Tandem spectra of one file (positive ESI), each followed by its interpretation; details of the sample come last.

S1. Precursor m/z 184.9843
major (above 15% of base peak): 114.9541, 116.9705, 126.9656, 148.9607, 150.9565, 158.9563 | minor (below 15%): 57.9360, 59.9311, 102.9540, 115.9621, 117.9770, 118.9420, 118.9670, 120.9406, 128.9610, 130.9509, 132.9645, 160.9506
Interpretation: Likely inorganic or metal-containing ion. Retention time: 733 s.

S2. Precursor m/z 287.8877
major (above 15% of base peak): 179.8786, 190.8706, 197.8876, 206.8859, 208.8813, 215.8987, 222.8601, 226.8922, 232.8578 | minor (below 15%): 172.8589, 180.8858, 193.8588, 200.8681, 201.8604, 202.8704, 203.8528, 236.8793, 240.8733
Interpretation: Likely inorganic or metal-containing ion. Retention time: 740 s.

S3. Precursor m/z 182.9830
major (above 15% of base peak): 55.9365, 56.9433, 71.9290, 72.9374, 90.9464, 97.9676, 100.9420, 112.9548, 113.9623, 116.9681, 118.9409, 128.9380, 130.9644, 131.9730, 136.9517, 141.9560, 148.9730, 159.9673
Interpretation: Likely inorganic or metal-containing ion. Retention time: 743 s.

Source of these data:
Organism: Homo sapiens
Mass spectrometer: impact
Treatment: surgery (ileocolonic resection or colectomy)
Clinical group: Crohn's disease
Material: feces
Title: SEED Grants - IBD Fecal
